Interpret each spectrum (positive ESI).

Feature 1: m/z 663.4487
114.0639 -> 0.04, 321.2368 -> 0.05, 439.2022 -> 0.10 <C26H32O4P+>, 495.2620 -> 0.18 <C30H40O4P+>, 496.2758 -> 0.04, 501.4253 -> 0.04, 551.3228 -> 0.62 <C34H48O4P+>, 552.3261 -> 0.20, 607.3865 -> 1.00 <C38H56O4P+ (C4H8 lost)>, 608.3879 -> 0.32, 609.3916 -> 0.11, 647.5361 -> 0.05, 647.6546 -> 0.04, 663.4482 -> 0.92 <precursor>
Identity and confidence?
[M+H]+ of C42H63O4P, probably Tris(2,4-di-tert-butylphenyl)phosphate, CC(C)(C)c1ccc(OP(=O)(Oc2ccc(C(C)(C)C)cc2C(C)(C)C)Oc2ccc(C(C)(C)C)cc2C(C)(C)C)c(C(C)(C)C)c1. Likely class: Organic phosphoric acids and derivatives. Estimated probability 0.85. tR 2330 s.
Structure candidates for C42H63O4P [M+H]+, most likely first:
Tris(2,4-di-tert-butylphenyl)phosphate, CC(C)(C)c1ccc(OP(=O)(Oc2ccc(C(C)(C)C)cc2C(C)(C)C)Oc2ccc(C(C)(C)C)cc2C(C)(C)C)c(C(C)(C)C)c1 0.85
something else 0.15

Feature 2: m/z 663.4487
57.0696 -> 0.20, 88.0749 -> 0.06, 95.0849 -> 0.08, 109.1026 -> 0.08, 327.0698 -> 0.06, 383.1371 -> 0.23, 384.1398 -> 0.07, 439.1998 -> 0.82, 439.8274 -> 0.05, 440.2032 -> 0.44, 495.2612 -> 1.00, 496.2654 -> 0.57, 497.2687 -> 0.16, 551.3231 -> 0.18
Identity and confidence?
By mass alone: 95.0849 C7H11+, 88.0749 C4H10NO+, 57.0696 C4H9+. Formula: undetermined. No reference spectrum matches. tR 2333 s.

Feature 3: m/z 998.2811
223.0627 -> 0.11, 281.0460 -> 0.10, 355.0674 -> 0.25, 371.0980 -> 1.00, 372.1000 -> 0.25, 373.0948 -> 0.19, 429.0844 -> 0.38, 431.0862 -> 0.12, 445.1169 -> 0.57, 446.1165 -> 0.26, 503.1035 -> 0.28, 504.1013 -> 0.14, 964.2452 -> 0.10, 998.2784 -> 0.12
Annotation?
Likely siloxane background ion. A better scan would help confirm this. Estimated probability 0.93. tR 2307 s.

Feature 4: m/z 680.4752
113.0574 -> 0.05, 123.0786 -> 0.05 <C8H11O+>, 262.2546 -> 0.03, 495.2594 -> 0.03, 551.3245 -> 0.13 <C34H48O4P+>, 552.3267 -> 0.06, 607.3869 -> 0.52 <C38H56O4P+ (C4H11N lost)>, 608.3882 -> 0.19, 610.3898 -> 0.03, 663.4480 -> 1.00 <C42H64O4P+ (NH3 lost)>, 663.5684 -> 0.04, 664.4504 -> 0.62, 665.4550 -> 0.13, 666.6873 -> 0.03
What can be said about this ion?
[M+NH4]+ of C42H63O4P; best candidate, uncertain: Tris(2,4-di-tert-butylphenyl)phosphate, CC(C)(C)c1ccc(OP(=O)(Oc2ccc(C(C)(C)C)cc2C(C)(C)C)Oc2ccc(C(C)(C)C)cc2C(C)(C)C)c(C(C)(C)C)c1. Another ion of the same compound would help confirm this. Estimated probability 0.51. tR 2334 s.

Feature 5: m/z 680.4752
57.0692 -> 0.06 <C4H9+>, 121.0997 -> 0.03, 147.1189 -> 0.04, 383.1357 -> 0.07 <C22H24O4P+>, 439.1996 -> 0.32 <C26H32O4P+>, 440.2034 -> 0.07, 495.2617 -> 1.00 <C30H40O4P+>, 495.3664 -> 0.03, 496.2645 -> 0.35, 497.2676 -> 0.03, 551.3233 -> 0.35 <C34H48O4P+>, 552.3287 -> 0.20 <C34H49O4P+•>, 553.3270 -> 0.04, 607.3841 -> 0.08 <C38H56O4P+ (C4H11N lost)>
Identity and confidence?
[M+NH4]+ of C42H63O4P; a weak lead is Tris(2,4-di-tert-butylphenyl)phosphate, CC(C)(C)c1ccc(OP(=O)(Oc2ccc(C(C)(C)C)cc2C(C)(C)C)Oc2ccc(C(C)(C)C)cc2C(C)(C)C)c(C(C)(C)C)c1 or something close to it. Estimated probability 0.63. tR 2327 s.
Structure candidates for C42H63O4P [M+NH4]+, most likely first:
Tris(2,4-di-tert-butylphenyl)phosphate, CC(C)(C)c1ccc(OP(=O)(Oc2ccc(C(C)(C)C)cc2C(C)(C)C)Oc2ccc(C(C)(C)C)cc2C(C)(C)C)c(C(C)(C)C)c1 0.42
tris(3,5-ditert-butylphenyl) phosphate, CC(C)(C)c1cc(OP(=O)(Oc2cc(C(C)(C)C)cc(C(C)(C)C)c2)Oc2cc(C(C)(C)C)cc(C(C)(C)C)c2)cc(C(C)(C)C)c1 0.05
something else 0.53

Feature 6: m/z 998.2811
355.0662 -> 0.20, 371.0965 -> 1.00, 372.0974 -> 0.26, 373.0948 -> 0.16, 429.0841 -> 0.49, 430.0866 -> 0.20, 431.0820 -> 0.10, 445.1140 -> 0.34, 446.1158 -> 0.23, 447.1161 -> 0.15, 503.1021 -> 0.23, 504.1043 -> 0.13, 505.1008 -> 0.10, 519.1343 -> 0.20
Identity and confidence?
Likely siloxane background ion. A better scan would help confirm this. Estimated probability 0.93. tR 2252 s.

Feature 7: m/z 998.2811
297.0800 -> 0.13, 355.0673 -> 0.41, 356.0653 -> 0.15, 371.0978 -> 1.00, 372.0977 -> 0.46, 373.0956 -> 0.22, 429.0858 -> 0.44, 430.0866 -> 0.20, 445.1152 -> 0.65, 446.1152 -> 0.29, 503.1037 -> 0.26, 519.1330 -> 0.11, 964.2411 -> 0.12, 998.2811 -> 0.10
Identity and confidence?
Likely siloxane background ion. A better scan would help confirm this. Estimated probability 0.93. tR 2239 s.

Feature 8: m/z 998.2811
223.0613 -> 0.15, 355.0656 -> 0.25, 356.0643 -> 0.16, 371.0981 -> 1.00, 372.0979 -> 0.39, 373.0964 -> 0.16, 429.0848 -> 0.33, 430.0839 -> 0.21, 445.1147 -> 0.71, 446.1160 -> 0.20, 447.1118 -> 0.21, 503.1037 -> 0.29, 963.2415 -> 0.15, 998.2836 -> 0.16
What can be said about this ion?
Likely siloxane background ion. A better scan would help confirm this. Estimated probability 0.93. tR 2227 s.

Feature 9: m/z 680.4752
495.2614 -> 0.03, 551.3239 -> 0.09 <C34H48O4P+>, 552.3250 -> 0.06, 607.3860 -> 0.51 <C38H56O4P+ (C4H11N lost)>, 608.3901 -> 0.22, 609.3845 -> 0.02, 663.4474 -> 1.00 <C42H64O4P+ (NH3 lost)>, 663.5581 -> 0.03, 663.5923 -> 0.02, 664.1313 -> 0.02, 664.4512 -> 0.60, 664.5703 -> 0.03, 665.4543 -> 0.11, 666.4562 -> 0.05
What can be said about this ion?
[M+NH4]+ of C42H63O4P; best candidate, uncertain: Tris(2,4-di-tert-butylphenyl)phosphate, CC(C)(C)c1ccc(OP(=O)(Oc2ccc(C(C)(C)C)cc2C(C)(C)C)Oc2ccc(C(C)(C)C)cc2C(C)(C)C)c(C(C)(C)C)c1. Another ion of the same compound would help confirm this. Estimated probability 0.50. tR 2337 s.

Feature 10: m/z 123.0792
51.0249 -> 0.46, 51.0524 -> 0.11, 53.0017 -> 0.49 <C3HO+ (C5H10 lost)>, 53.0332 -> 0.03, 55.0532 -> 0.51 <C4H7+ (C4H4O lost)>, 66.0455 -> 1.00, 77.0390 -> 0.47, 77.0655 -> 0.05, 77.0748 -> 0.04, 77.0961 -> 0.02, 79.0536 -> 0.91 <C6H7+ (C2H4O lost)>, 79.1009 -> 0.04, 93.0690 -> 0.47 <C7H9+ (CH2O lost)>, 93.1105 -> 0.02
Best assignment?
Likely formula C8H10O ([M+H]+, ion C8H11O+). Estimated probability 0.87. tR 2223 s.
Structure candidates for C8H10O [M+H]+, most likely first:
bicyclo[3.2.1]oct-6-en-3-one, O=C1CC2C=CC(C1)C2 0.04
4-Ethylphenol, CCc1ccc(O)cc1 0.04
3,4-Xylenol, Cc1ccc(O)cc1C 0.03
something else 0.89

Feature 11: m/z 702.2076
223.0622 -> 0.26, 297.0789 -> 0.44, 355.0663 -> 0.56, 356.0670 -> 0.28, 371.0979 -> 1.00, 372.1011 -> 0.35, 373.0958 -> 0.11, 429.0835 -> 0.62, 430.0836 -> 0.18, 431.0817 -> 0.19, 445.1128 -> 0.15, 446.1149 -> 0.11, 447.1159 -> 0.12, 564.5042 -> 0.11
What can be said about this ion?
Likely siloxane background ion. Estimated probability 0.95. tR 2331 s.

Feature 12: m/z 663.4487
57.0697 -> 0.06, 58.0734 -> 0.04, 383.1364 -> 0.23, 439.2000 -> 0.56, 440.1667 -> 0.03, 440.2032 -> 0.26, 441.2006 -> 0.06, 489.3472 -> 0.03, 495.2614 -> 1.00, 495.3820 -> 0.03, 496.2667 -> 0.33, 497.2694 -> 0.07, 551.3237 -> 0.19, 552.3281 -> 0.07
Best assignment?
By mass alone: 57.0697 C4H9+. Formula: undetermined. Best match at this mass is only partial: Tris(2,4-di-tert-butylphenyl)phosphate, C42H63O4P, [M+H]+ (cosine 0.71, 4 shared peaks). tR 2330 s.

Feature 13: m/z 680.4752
57.0697 -> 0.09 <C4H9+>, 123.1124 -> 0.03, 383.1362 -> 0.08 <C22H24O4P+>, 439.2005 -> 0.31 <C26H32O4P+>, 440.2018 -> 0.05, 495.2621 -> 1.00 <C30H40O4P+>, 495.3557 -> 0.04, 496.2632 -> 0.31, 497.2676 -> 0.07, 551.3236 -> 0.46 <C34H48O4P+>, 552.3270 -> 0.18, 553.3308 -> 0.04, 607.3832 -> 0.06 <C38H56O4P+ (C4H11N lost)>, 608.3911 -> 0.08
Identity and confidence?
[M+NH4]+ of C42H63O4P; a weak lead is Tris(2,4-di-tert-butylphenyl)phosphate, CC(C)(C)c1ccc(OP(=O)(Oc2ccc(C(C)(C)C)cc2C(C)(C)C)Oc2ccc(C(C)(C)C)cc2C(C)(C)C)c(C(C)(C)C)c1 or something close to it. Estimated probability 0.63. tR 2337 s.
Structure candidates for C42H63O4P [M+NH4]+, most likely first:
Tris(2,4-di-tert-butylphenyl)phosphate, CC(C)(C)c1ccc(OP(=O)(Oc2ccc(C(C)(C)C)cc2C(C)(C)C)Oc2ccc(C(C)(C)C)cc2C(C)(C)C)c(C(C)(C)C)c1 0.42
tris(3,5-ditert-butylphenyl) phosphate, CC(C)(C)c1cc(OP(=O)(Oc2cc(C(C)(C)C)cc(C(C)(C)C)c2)Oc2cc(C(C)(C)C)cc(C(C)(C)C)c2)cc(C(C)(C)C)c1 0.05
something else 0.53

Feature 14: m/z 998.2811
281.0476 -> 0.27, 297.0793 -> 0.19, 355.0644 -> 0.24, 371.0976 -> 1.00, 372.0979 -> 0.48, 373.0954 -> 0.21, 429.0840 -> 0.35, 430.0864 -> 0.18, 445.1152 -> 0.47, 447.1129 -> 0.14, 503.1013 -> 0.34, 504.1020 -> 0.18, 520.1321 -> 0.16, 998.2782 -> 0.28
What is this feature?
Likely siloxane background ion. A better scan would help confirm this. Estimated probability 0.93. tR 2235 s.

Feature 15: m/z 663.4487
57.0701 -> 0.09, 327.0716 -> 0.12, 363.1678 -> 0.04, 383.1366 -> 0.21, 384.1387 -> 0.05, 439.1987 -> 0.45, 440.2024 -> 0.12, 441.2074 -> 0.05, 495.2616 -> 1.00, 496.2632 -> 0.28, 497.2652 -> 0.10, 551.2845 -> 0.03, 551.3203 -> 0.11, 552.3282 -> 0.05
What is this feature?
By mass alone: 57.0701 C4H9+. Formula: undetermined. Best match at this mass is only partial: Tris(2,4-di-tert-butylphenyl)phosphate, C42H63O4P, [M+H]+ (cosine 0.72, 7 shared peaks). tR 2326 s.

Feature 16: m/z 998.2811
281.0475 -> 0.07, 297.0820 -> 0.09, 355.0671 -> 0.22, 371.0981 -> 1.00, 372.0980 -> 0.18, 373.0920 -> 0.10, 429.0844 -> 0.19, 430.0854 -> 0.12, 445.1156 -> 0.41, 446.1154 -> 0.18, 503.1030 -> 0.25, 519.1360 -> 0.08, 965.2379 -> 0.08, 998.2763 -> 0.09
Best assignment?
Likely siloxane background ion. A better scan would help confirm this. Estimated probability 0.93. tR 2267 s.

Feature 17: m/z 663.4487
439.1990 -> 0.05 <C26H32O4P+>, 495.2605 -> 0.34 <C30H40O4P+>, 496.2654 -> 0.06, 497.2673 -> 0.05, 551.3230 -> 0.60 <C34H48O4P+>, 552.3281 -> 0.27, 553.3267 -> 0.05, 607.3841 -> 1.00 <C38H56O4P+ (C4H8 lost)>, 608.3903 -> 0.36, 609.3872 -> 0.10, 630.5254 -> 0.05, 631.6228 -> 0.05, 649.5409 -> 0.06, 663.4482 -> 0.76 <precursor>
What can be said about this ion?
[M+H]+ of C42H63O4P, probably Tris(2,4-di-tert-butylphenyl)phosphate, CC(C)(C)c1ccc(OP(=O)(Oc2ccc(C(C)(C)C)cc2C(C)(C)C)Oc2ccc(C(C)(C)C)cc2C(C)(C)C)c(C(C)(C)C)c1. Likely class: Organic phosphoric acids and derivatives. Estimated probability 0.85. tR 2336 s.
Structure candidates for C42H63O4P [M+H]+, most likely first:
Tris(2,4-di-tert-butylphenyl)phosphate, CC(C)(C)c1ccc(OP(=O)(Oc2ccc(C(C)(C)C)cc2C(C)(C)C)Oc2ccc(C(C)(C)C)cc2C(C)(C)C)c(C(C)(C)C)c1 0.85
something else 0.15

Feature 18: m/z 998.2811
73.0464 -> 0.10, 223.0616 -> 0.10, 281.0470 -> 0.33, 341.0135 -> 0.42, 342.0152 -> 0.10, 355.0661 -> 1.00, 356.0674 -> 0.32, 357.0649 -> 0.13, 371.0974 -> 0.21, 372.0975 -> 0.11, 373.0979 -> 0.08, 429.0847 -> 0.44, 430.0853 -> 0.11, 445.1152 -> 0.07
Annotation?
Likely siloxane background ion. Estimated probability 0.95. tR 2231 s.

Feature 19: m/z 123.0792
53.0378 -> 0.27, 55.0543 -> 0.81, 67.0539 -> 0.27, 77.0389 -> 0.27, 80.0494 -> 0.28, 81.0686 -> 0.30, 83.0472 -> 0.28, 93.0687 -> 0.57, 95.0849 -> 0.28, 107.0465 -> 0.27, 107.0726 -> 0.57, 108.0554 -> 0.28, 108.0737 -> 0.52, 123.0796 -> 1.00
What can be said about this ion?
Composition C8H11O+; not identified further. Possibly formed in the source. tR 2299 s.

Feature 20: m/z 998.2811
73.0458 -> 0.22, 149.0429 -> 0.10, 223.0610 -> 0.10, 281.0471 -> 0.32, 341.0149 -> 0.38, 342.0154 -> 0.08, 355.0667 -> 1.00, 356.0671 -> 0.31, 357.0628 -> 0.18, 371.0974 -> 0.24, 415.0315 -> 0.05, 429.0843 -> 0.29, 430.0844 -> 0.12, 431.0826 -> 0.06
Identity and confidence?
Likely siloxane background ion. Estimated probability 0.95. tR 2290 s.

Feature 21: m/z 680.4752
57.0692 -> 0.07 <C4H9+>, 123.1141 -> 0.03, 383.1396 -> 0.06 <C22H24O4P+>, 439.1990 -> 0.30 <C26H32O4P+>, 440.2028 -> 0.06, 495.2624 -> 1.00 <C30H40O4P+>, 495.3644 -> 0.03, 496.2649 -> 0.27, 497.2727 -> 0.04, 551.3246 -> 0.42 <C34H48O4P+>, 552.3268 -> 0.10, 607.3864 -> 0.04 <C38H56O4P+ (C4H11N lost)>, 608.3884 -> 0.06, 663.4446 -> 0.02
What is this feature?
[M+NH4]+ of C42H63O4P; a weak lead is Tris(2,4-di-tert-butylphenyl)phosphate, CC(C)(C)c1ccc(OP(=O)(Oc2ccc(C(C)(C)C)cc2C(C)(C)C)Oc2ccc(C(C)(C)C)cc2C(C)(C)C)c(C(C)(C)C)c1 or something close to it. Estimated probability 0.59. tR 2330 s.
Structure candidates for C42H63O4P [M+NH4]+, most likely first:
Tris(2,4-di-tert-butylphenyl)phosphate, CC(C)(C)c1ccc(OP(=O)(Oc2ccc(C(C)(C)C)cc2C(C)(C)C)Oc2ccc(C(C)(C)C)cc2C(C)(C)C)c(C(C)(C)C)c1 0.39
tris(3,5-ditert-butylphenyl) phosphate, CC(C)(C)c1cc(OP(=O)(Oc2cc(C(C)(C)C)cc(C(C)(C)C)c2)Oc2cc(C(C)(C)C)cc(C(C)(C)C)c2)cc(C(C)(C)C)c1 0.03
something else 0.58

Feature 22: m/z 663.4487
123.0767 -> 0.04, 136.0630 -> 0.04, 154.1305 -> 0.04, 169.0831 -> 0.04, 458.2552 -> 0.04, 465.2167 -> 0.04 <C28H34O4P+>, 495.2593 -> 0.21 <C30H40O4P+>, 496.2668 -> 0.20 <C30H41O4P+•>, 551.3241 -> 0.40 <C34H48O4P+>, 552.3234 -> 0.09, 607.3858 -> 1.00 <C38H56O4P+ (C4H8 lost)>, 608.3881 -> 0.59, 609.3940 -> 0.18, 663.4484 -> 0.77 <precursor>
What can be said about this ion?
[M+H]+ of C42H63O4P, probably Tris(2,4-di-tert-butylphenyl)phosphate, CC(C)(C)c1ccc(OP(=O)(Oc2ccc(C(C)(C)C)cc2C(C)(C)C)Oc2ccc(C(C)(C)C)cc2C(C)(C)C)c(C(C)(C)C)c1. Likely class: Organic phosphoric acids and derivatives. Estimated probability 0.85. tR 2340 s.
Structure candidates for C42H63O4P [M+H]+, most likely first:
Tris(2,4-di-tert-butylphenyl)phosphate, CC(C)(C)c1ccc(OP(=O)(Oc2ccc(C(C)(C)C)cc2C(C)(C)C)Oc2ccc(C(C)(C)C)cc2C(C)(C)C)c(C(C)(C)C)c1 0.85
something else 0.15

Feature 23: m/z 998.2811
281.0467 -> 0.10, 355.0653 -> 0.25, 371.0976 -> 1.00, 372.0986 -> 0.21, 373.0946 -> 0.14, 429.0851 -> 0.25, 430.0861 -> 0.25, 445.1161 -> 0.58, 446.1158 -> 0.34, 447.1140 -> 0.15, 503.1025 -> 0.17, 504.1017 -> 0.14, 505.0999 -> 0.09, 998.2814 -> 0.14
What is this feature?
Likely siloxane background ion. A better scan would help confirm this. Estimated probability 0.93. tR 2294 s.

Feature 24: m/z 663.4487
59.0482 -> 0.06 <C3H7O+>, 111.0775 -> 0.05, 137.0945 -> 0.04 <C9H13O+>, 439.1992 -> 0.05 <C26H32O4P+>, 495.2590 -> 0.10 <C30H40O4P+>, 551.3221 -> 0.50 <C34H48O4P+>, 552.3277 -> 0.14, 607.3855 -> 1.00 <C38H56O4P+ (C4H8 lost)>, 608.3882 -> 0.58, 609.3911 -> 0.06, 647.5383 -> 0.12, 647.6279 -> 0.06, 647.6561 -> 0.05, 663.4474 -> 0.83 <precursor>
Best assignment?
Likely formula C42H63O4P ([M+H]+, ion C42H64O4P+). A better scan would help confirm this. Estimated probability 0.85. tR 2324 s.
Structure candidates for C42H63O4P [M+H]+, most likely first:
Tris(2,4-di-tert-butylphenyl)phosphate, CC(C)(C)c1ccc(OP(=O)(Oc2ccc(C(C)(C)C)cc2C(C)(C)C)Oc2ccc(C(C)(C)C)cc2C(C)(C)C)c(C(C)(C)C)c1 0.36
something else 0.64

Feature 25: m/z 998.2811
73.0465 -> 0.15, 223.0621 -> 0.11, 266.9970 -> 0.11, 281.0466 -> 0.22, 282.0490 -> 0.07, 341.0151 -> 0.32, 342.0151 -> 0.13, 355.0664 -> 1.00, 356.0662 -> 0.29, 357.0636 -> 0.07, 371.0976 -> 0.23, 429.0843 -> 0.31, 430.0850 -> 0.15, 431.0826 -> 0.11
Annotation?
Likely siloxane background ion. Estimated probability 0.95. tR 2298 s.

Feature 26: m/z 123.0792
51.0235 -> 1.00 <C4H3+ (C4H8O lost)>, 52.0300 -> 0.93, 52.0530 -> 0.07, 52.0606 -> 0.08, 53.0382 -> 0.91 <C4H5+ (C4H6O lost)>, 65.0385 -> 0.90 <C5H5+ (C3H6O lost)>, 65.0716 -> 0.11, 77.0373 -> 0.80 <C6H5+ (C2H6O lost)>, 80.0571 -> 0.91, 80.0794 -> 0.09, 85.1087 -> 0.13, 92.0608 -> 0.90 <C7H8+•>, 92.1026 -> 0.07, 99.8595 -> 0.23
Identity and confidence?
Likely formula C8H10O ([M+H]+, ion C8H11O+). Estimated probability 0.89. tR 2320 s.
Structure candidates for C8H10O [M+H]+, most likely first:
4-Methylanisole, COc1ccc(C)cc1 0.17
Ethyl phenyl ether, CCOc1ccccc1 0.09
3-Methylanisole, COc1cccc(C)c1 0.06
something else 0.68

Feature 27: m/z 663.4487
73.0646 -> 0.08 <C4H9O+>, 137.0926 -> 0.04, 145.0998 -> 0.05 <C11H13+>, 167.1041 -> 0.06, 495.2599 -> 0.22 <C30H40O4P+>, 496.2705 -> 0.06, 551.3224 -> 0.71 <C34H48O4P+>, 552.3291 -> 0.19 <C34H49O4P+•>, 607.3848 -> 1.00 <C38H56O4P+ (C4H8 lost)>, 608.3906 -> 0.37, 609.3930 -> 0.11, 610.3909 -> 0.06, 649.6080 -> 0.05, 663.4481 -> 0.87 <precursor>
Identity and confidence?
[M+H]+ of C42H63O4P, probably Tris(2,4-di-tert-butylphenyl)phosphate, CC(C)(C)c1ccc(OP(=O)(Oc2ccc(C(C)(C)C)cc2C(C)(C)C)Oc2ccc(C(C)(C)C)cc2C(C)(C)C)c(C(C)(C)C)c1. Likely class: Organic phosphoric acids and derivatives. Estimated probability 0.84. tR 2326 s.
Structure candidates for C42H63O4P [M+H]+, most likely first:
Tris(2,4-di-tert-butylphenyl)phosphate, CC(C)(C)c1ccc(OP(=O)(Oc2ccc(C(C)(C)C)cc2C(C)(C)C)Oc2ccc(C(C)(C)C)cc2C(C)(C)C)c(C(C)(C)C)c1 0.84
something else 0.16

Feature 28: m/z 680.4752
58.0735 -> 0.04, 83.0828 -> 0.03, 123.1168 -> 0.04, 383.1365 -> 0.09 <C22H24O4P+>, 439.1987 -> 0.22 <C26H32O4P+>, 440.2030 -> 0.04, 495.2614 -> 1.00 <C30H40O4P+>, 495.3878 -> 0.03, 496.2660 -> 0.31, 498.2761 -> 0.03, 551.3243 -> 0.38 <C34H48O4P+>, 552.3273 -> 0.11, 607.3880 -> 0.07 <C38H56O4P+ (C4H11N lost)>, 608.3901 -> 0.04
Annotation?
[M+NH4]+ of C42H63O4P; a weak lead is Tris(2,4-di-tert-butylphenyl)phosphate, CC(C)(C)c1ccc(OP(=O)(Oc2ccc(C(C)(C)C)cc2C(C)(C)C)Oc2ccc(C(C)(C)C)cc2C(C)(C)C)c(C(C)(C)C)c1 or something close to it. Estimated probability 0.63. tR 2334 s.
Structure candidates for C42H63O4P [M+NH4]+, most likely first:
Tris(2,4-di-tert-butylphenyl)phosphate, CC(C)(C)c1ccc(OP(=O)(Oc2ccc(C(C)(C)C)cc2C(C)(C)C)Oc2ccc(C(C)(C)C)cc2C(C)(C)C)c(C(C)(C)C)c1 0.42
tris(3,5-ditert-butylphenyl) phosphate, CC(C)(C)c1cc(OP(=O)(Oc2cc(C(C)(C)C)cc(C(C)(C)C)c2)Oc2cc(C(C)(C)C)cc(C(C)(C)C)c2)cc(C(C)(C)C)c1 0.05
something else 0.53

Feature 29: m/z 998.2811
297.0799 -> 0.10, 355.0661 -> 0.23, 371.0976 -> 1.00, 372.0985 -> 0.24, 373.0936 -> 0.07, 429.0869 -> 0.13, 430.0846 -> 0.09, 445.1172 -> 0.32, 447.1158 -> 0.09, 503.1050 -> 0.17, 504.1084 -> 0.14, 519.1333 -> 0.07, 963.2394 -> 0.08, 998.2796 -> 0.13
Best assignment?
Likely siloxane background ion. A better scan would help confirm this. Estimated probability 0.93. tR 2315 s.

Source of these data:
Species: Brachypodium distachyon
Instrument: 6520 Quadrupole Time-of-Flight LC/MS
Strain: Bd21 and SBW25
Material: plant growth solution
Project: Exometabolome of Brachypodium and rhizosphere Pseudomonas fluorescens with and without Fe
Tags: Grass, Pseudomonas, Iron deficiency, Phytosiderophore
